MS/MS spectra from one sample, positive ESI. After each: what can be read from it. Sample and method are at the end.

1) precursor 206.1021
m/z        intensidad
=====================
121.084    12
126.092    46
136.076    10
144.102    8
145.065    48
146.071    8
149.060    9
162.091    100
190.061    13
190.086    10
Tentative composition C8H16NO5+. Some main peaks are unassigned, so the spectrum may be mixed. It comes off at 3.6 min.

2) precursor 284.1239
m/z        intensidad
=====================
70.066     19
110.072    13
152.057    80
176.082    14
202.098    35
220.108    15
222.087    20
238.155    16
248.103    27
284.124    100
Tentative composition C12H18N3O5+. The call may need more than this one scan. It comes off at 3.5 min.
Peak formulas, by exact mass: 70.066 C4H8N+ | 110.072 C5H8N3+ (loss of C7H10O5) | 176.082 C9H10N3O+ (loss of C3H8O4) | 202.098 C11H12N3O+ (loss of CH6O4) | 220.108 C11H14N3O2+ (loss of CH2O2 + H2O) | 222.087 C10H12N3O3+ (loss of C2H6O2) | 248.103 C12H14N3O3+ (loss of 2 H2O) | 284.124 C12H18N3O5+ (precursor)
Ranked candidates for C12H17N3O5 [M+H]+: O=C(O)CNC(=O)C1CCCN1C(=O)C1CCC(=O)N1 (in silico) 9% | O=C1CCC(C(=O)NCC(=O)N2CCCC2C(=O)O)N1 3% | not listed 88%

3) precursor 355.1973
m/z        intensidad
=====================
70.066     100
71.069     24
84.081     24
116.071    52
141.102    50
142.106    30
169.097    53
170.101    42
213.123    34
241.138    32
[M+H]+ of C16H26N4O5; a weak lead is Ala-Ala-Pro-Pro, CC(N)C(=O)NC(C)C(=O)N1CCCC1C(=O)N1CCCC1C(=O)O or something close to it. Class: Polypeptides. It comes off at 3.6 min.
Peak formulas, by exact mass: 70.066 C4H8N+ | 84.081 C5H10N+ | 116.071 C5H10NO2+ | 141.102 C7H13N2O+ | 169.097 C8H13N2O2+ (loss of C8H14N2O3) | 213.123 C10H17N2O3+ (loss of C6H10N2O2)
Ranked candidates for C16H26N4O5 [M+H]+: Ala-Ala-Pro-Pro, CC(N)C(=O)NC(C)C(=O)N1CCCC1C(=O)N1CCCC1C(=O)O 19% | CC(N)C(=O)N1CCCC1C(=O)NC(C)C(=O)N1CCCC1C(=O)O 9% | not listed 72%

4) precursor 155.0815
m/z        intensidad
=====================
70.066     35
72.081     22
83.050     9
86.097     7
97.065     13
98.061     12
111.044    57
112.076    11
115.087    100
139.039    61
Tentative composition C7H11N2O2+. It comes off at 3.9 min.
Peak formulas, by exact mass: 70.066 C4H8N+ (loss of C3H3NO2) | 72.081 C4H10N+ (loss of C3HNO2) | 83.050 C5H7O+ (loss of C2H4N2O) | 97.065 C6H9O+ (loss of CH2N2O) | 98.061 C5H8NO+ (loss of C2H3NO) | 111.044 C6H7O2+ (loss of CH4N2) | 112.076 C6H10NO+ (loss of HNCO)

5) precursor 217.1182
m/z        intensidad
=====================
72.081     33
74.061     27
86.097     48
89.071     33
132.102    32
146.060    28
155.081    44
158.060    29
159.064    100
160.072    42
Tentative composition C9H17N2O4+. Class: Carboxylic acids and derivatives. Possibly formed in the source. It comes off at 3.9 min.
Peak formulas, by exact mass: 72.081 C4H10N+ (loss of C5H7NO4) | 74.061 C3H8NO+ (loss of C6H9NO3) | 86.097 C5H12N+ (loss of C4H5NO4) | 89.071 C3H9N2O+ (loss of C6H8O3) | 132.102 C6H14NO2+ (loss of C3H3NO2) | 146.060 C9H8NO+ (loss of H9NO3) | 155.081 C7H11N2O2+ (loss of C2H6O2)

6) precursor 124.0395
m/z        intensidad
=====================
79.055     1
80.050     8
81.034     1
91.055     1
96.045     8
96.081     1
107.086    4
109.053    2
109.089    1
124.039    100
Likely formula C6H5NO2 ([M+H]+, ion C6H6NO2+). Class: Pyridines and derivatives. It comes off at 3.4 min.
Peak formulas, by exact mass: 80.050 C5H6N+ (loss of CO2) | 81.034 C5H5O+ (loss of HNCO) | 96.045 C5H6NO+ (loss of CO) | 124.039 C6H6NO2+ (precursor)
Ranked candidates for C6H5NO2 [M+H]+: nicotinic acid, O=C(O)c1cccnc1 22% | Isonicotinic acid, O=C(O)c1ccncc1 13% | not listed 65%

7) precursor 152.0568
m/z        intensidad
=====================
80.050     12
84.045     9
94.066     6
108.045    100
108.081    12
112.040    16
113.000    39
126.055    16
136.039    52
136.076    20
Tentative composition C5H6N5O+. A better scan would help confirm this. Some main peaks are unassigned, so the spectrum may be mixed. It comes off at 3.5 min.

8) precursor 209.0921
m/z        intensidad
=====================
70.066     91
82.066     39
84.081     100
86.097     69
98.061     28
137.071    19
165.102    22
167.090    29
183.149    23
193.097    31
Likely formula C10H12N2O3 ([M+H]+, ion C10H13N2O3+). It comes off at 3.6 min.
Peak formulas, by exact mass: 70.066 C4H8N+ (loss of C6H5NO3) | 82.066 C5H8N+ (loss of C5H5NO3) | 84.081 C5H10N+ (loss of C5H3NO3) | 98.061 C5H8NO+ (loss of C5H5NO2) | 137.071 C7H9N2O+ (loss of C3H4O2) | 165.102 C9H13N2O+ (loss of CO2)

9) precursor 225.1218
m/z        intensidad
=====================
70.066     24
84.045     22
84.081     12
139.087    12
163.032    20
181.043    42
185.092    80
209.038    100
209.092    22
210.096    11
Low-mass fragments fit 139.087 C7H11N2O+, 84.081 C5H10N+. It comes off at 3.3 min.

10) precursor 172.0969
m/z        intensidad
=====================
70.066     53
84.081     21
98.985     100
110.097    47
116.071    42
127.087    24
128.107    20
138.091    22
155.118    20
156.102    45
Likely formula C8H13NO3 ([M+H]+, ion C8H14NO3+). It comes off at 3.5 min.

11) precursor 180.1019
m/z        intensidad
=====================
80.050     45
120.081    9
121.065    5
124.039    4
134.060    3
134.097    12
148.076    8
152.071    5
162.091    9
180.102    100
Likely formula C10H13NO2 ([M+H]+, ion C10H14NO2+). It comes off at 3.6 min.
Peak formulas, by exact mass: 80.050 C5H6N+ (loss of C5H8O2) | 120.081 C8H10N+ (loss of C2H4O2) | 121.065 C8H9O+ (loss of C2H5NO) | 124.039 C6H6NO2+ (loss of C4H8) | 134.060 C8H8NO+ (loss of C2H6O) | 134.097 C9H12N+ (loss of CH2O2) | 148.076 C9H10NO+ (loss of CH4O) | 152.071 C8H10NO2+ (loss of C2H4) | 162.091 C10H12NO+ (loss of H2O) | 180.102 C10H14NO2+ (precursor)

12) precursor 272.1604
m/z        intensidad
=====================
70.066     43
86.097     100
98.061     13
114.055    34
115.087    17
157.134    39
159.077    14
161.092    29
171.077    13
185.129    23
Likely formula C12H21N3O4 ([M+H]+, ion C12H22N3O4+). Class: Carboxylic acids and derivatives. It comes off at 3.6 min.
Peak formulas, by exact mass: 70.066 C4H8N+ | 86.097 C5H12N+ (loss of C7H10N2O4) | 98.061 C5H8NO+ (loss of C7H14N2O3) | 114.055 C5H8NO2+ (loss of C7H14N2O2) | 115.087 C5H11N2O+ (loss of C7H11NO3) | 157.134 C8H17N2O+ (loss of C4H5NO3) | 159.077 C6H11N2O3+ (loss of C6H11NO) | 161.092 C6H13N2O3+ (loss of C6H9NO) | 171.077 C7H11N2O3+ (loss of C5H11NO) | 185.129 C9H17N2O2+ (loss of C3H5NO2)

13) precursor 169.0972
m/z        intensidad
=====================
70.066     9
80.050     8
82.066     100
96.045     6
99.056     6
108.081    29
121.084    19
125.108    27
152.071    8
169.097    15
The ion is C8H13N2O2+. A better scan would help confirm this. It comes off at 3.6 min.
Peak formulas, by exact mass: 70.066 C4H8N+ (loss of C4H5NO2) | 80.050 C5H6N+ (loss of C3H7NO2) | 82.066 C5H8N+ (loss of C3H5NO2) | 96.045 C5H6NO+ (loss of C3H7NO) | 99.056 C4H7N2O+ (loss of C4H6O) | 108.081 C7H10N+ (loss of CH3NO2) | 125.108 C7H13N2+ (loss of CO2) | 152.071 C8H10NO2+ (loss of NH3) | 169.097 C8H13N2O2+ (precursor)

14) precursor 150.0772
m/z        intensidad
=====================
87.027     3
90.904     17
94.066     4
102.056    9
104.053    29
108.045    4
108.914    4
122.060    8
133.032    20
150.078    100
Likely formula C6H7N5 ([M+H]+, ion C6H8N5+). It comes off at 3.4 min.

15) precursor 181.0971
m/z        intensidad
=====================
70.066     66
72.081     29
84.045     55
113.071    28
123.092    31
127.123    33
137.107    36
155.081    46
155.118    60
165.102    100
Tentative composition C9H13N2O2+. Possibly formed in the source. It comes off at 3.7 min.
Peak formulas, by exact mass: 70.066 C4H8N+ (loss of C5H5NO2) | 72.081 C4H10N+ (loss of C5H3NO2) | 84.045 C4H6NO+ (loss of C5H7NO) | 113.071 C5H9N2O+ (loss of C4H4O) | 123.092 C7H11N2+ (loss of C2H2O2) | 137.107 C8H13N2+ (loss of CO2) | 155.081 C7H11N2O2+ (loss of C2H2)

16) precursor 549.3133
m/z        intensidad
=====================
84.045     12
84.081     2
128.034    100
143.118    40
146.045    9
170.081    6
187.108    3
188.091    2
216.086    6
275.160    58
The ion at 275.160 would be the monomer if this is a proton-bound dimer. Low-mass fragments fit 170.081 C8H12NO3+, 146.045 C5H8NO4+, 143.118 C7H15N2O+, 128.034 C5H6NO3+, 84.045 C4H6NO+. It comes off at 3.5 min.

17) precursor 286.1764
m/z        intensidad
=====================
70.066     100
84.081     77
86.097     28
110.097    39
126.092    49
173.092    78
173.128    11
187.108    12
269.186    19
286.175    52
Low-mass fragments fit 173.092 C7H13N2O3+, 126.092 C7H12NO+, 110.097 C7H12N+, 86.097 C5H12N+, 84.081 C5H10N+. Commonly read as 86.097 (leucine or isoleucine immonium), 84.081 (lysine or pipecolate immonium), though other structures fit. It comes off at 3.8 min.

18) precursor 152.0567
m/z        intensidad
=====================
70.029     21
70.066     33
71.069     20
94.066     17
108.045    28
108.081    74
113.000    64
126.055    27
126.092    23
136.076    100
Tentative composition C5H6N5O+. A better scan would help confirm this. Some main peaks are unassigned, so the spectrum may be mixed. It comes off at 3.9 min.

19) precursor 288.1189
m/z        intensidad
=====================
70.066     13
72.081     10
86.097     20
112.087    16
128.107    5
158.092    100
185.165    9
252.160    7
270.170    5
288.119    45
Tentative composition C11H18N3O6+. The call may need more than this one scan. It comes off at 3.6 min.
Peak formulas, by exact mass: 70.066 C4H8N+ | 72.081 C4H10N+ | 86.097 C5H12N+ | 112.087 C5H10N3+ (loss of C6H8O6) | 128.107 C7H14NO+ (loss of C4H4N2O5) | 158.092 C6H12N3O2+ (loss of C5H6O4) | 288.119 C11H18N3O6+ (precursor)
Ranked candidates for C11H17N3O6 [M+H]+: Asp-Gly-Pro, NC(CC(=O)O)C(=O)NCC(=O)N1CCCC1C(=O)O 12% | NC(CC(=O)NCC(=O)N1CCCC1C(=O)O)C(=O)O (in silico) 7% | not listed 81%

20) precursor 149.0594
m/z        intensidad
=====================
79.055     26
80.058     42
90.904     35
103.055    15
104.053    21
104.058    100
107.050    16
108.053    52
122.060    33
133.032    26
Likely formula C9H8O2 ([M+H]+, ion C9H9O2+). Some main peaks are unassigned, so the spectrum may be mixed. It comes off at 3.8 min.

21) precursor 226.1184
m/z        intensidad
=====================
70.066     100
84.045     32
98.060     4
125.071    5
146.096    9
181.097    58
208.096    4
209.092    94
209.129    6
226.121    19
Likely formula C10H15N3O3 ([M+H]+, ion C10H16N3O3+). Class: Carboxylic acids and derivatives. It comes off at 3.7 min.
Peak formulas, by exact mass: 70.066 C4H8N+ (loss of C6H8N2O3) | 84.045 C4H6NO+ (loss of C6H10N2O2) | 98.060 C5H8NO+ (loss of C5H8N2O2) | 125.071 C6H9N2O+ (loss of C4H7NO2) | 181.097 C9H13N2O2+ (loss of CH3NO) | 209.092 C10H13N2O3+ (loss of NH3) | 226.121 C10H16N3O3+ (precursor)
Ranked candidates for C10H15N3O3 [M+H]+: NC(=O)CCC1NC(=O)C2CCCN2C1=O (in silico) 20% | NC(=O)C1CCC(=O)N2CCCC2C(=O)N1 4% | NC(=O)C1CCCN1C(=O)C1CCC(=O)N1 3% | not listed 73%

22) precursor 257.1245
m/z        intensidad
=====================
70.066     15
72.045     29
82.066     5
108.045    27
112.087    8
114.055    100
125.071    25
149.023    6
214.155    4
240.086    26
Tentative composition C10H17N4O4+. It comes off at 3.7 min.
Peak formulas, by exact mass: 70.066 C4H8N+ (loss of C6H9N3O4) | 72.045 C3H6NO+ (loss of C7H11N3O3) | 82.066 C5H8N+ (loss of C5H9N3O4) | 108.045 C6H6NO+ (loss of C4H11N3O3) | 112.087 C5H10N3+ (loss of C5H7NO4) | 114.055 C5H8NO2+ (loss of C5H9N3O2) | 125.071 C6H9N2O+ (loss of C4H8N2O3) | 149.023 C8H5O3+ (loss of C2H12N4O)

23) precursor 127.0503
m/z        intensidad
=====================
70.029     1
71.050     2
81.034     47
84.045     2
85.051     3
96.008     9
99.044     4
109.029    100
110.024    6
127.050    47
Likely formula C5H6N2O2 ([M+H]+, ion C5H7N2O2+). It comes off at 3.4 min.

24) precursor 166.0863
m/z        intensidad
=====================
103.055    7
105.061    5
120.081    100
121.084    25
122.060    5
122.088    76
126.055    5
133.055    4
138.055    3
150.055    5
Likely Phenylalanine, NC(Cc1ccccc1)C(=O)O (C9H11NO2, [M+H]+). Some main peaks are unassigned, so the spectrum may be mixed. It comes off at 3.7 min.

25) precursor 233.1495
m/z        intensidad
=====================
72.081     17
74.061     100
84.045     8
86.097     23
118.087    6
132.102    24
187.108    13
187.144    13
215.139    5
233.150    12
Likely formula C10H20N2O4 ([M+H]+, ion C10H21N2O4+). Class: Carboxylic acids and derivatives. It comes off at 3.3 min.
Peak formulas, by exact mass: 72.081 C4H10N+ (loss of C6H11NO4) | 74.061 C3H8NO+ (loss of C7H13NO3) | 84.045 C4H6NO+ (loss of C6H15NO3) | 86.097 C5H12N+ (loss of C5H9NO4) | 118.087 C5H12NO2+ (loss of C5H9NO2) | 132.102 C6H14NO2+ (loss of C4H7NO2) | 187.108 C8H15N2O3+ (loss of C2H6O) | 187.144 C9H19N2O2+ (loss of CH2O2) | 215.139 C10H19N2O3+ (loss of H2O) | 233.150 C10H21N2O4+ (precursor)
Ranked candidates for C10H20N2O4 [M+H]+: Threonylleucine, CC(C)CC(NC(=O)C(N)C(C)O)C(=O)O 30% | Thr-Ile, CCC(C)C(NC(=O)C(N)C(C)O)C(=O)O 10% | not listed 60%

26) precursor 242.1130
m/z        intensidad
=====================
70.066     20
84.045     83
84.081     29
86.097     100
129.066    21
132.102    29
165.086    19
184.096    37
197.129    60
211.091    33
Likely formula C10H15N3O4 ([M+H]+, ion C10H16N3O4+). A better scan would help confirm this. It comes off at 3.4 min.
Peak formulas, by exact mass: 70.066 C4H8N+ (loss of C6H8N2O4) | 84.045 C4H6NO+ (loss of C6H10N2O3) | 84.081 C5H10N+ (loss of C5H6N2O4) | 86.097 C5H12N+ (loss of C5H4N2O4) | 129.066 C5H9N2O2+ (loss of C5H7NO2) | 132.102 C6H14NO2+ (loss of C4H2N2O2)

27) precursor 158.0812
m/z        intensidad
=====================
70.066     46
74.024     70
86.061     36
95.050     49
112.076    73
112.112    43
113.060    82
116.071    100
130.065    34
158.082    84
Likely formula C7H11NO3 ([M+H]+, ion C7H12NO3+). It comes off at 3.9 min.
Peak formulas, by exact mass: 70.066 C4H8N+ (loss of C3H4O3) | 74.024 C2H4NO2+ (loss of C5H8O) | 86.061 C4H8NO+ (loss of C3H4O2) | 95.050 C6H7O+ (loss of CH5NO2) | 112.076 C6H10NO+ (loss of CH2O2) | 113.060 C6H9O2+ (loss of CH3NO) | 116.071 C5H10NO2+ (loss of C2H2O) | 158.082 C7H12NO3+ (precursor)

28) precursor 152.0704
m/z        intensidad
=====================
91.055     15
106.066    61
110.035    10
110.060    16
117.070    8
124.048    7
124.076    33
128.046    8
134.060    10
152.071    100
Likely formula C8H9NO2 ([M+H]+, ion C8H10NO2+). It comes off at 3.5 min.
Peak formulas, by exact mass: 91.055 C7H7+ (loss of CH3NO2) | 106.066 C7H8N+ (loss of CH2O2) | 110.060 C6H8NO+ (loss of C2H2O) | 124.076 C7H10NO+ (loss of CO) | 134.060 C8H8NO+ (loss of H2O) | 152.071 C8H10NO2+ (precursor)

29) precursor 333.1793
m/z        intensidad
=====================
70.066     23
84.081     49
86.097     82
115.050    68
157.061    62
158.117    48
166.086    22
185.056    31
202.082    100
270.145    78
Low-mass fragments fit 158.117 C8H16NO2+, 157.061 C6H9N2O3+, 115.050 C4H7N2O2+, 86.097 C5H12N+, 84.081 C5H10N+. Commonly read as 86.097 (leucine or isoleucine immonium), 84.081 (lysine or pipecolate immonium), though other structures fit. It comes off at 3.3 min.

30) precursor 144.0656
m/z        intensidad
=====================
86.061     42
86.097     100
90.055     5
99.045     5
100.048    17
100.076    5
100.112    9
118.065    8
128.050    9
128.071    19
The ion is C6H10NO3+. Some main peaks are unassigned, so the spectrum may be mixed. It comes off at 3.4 min.

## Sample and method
Organism listed for the study: Streptomyces
Acquired on: Q Exactive
Genotype: wild type
Medium: SY
Extract: methanol
Title: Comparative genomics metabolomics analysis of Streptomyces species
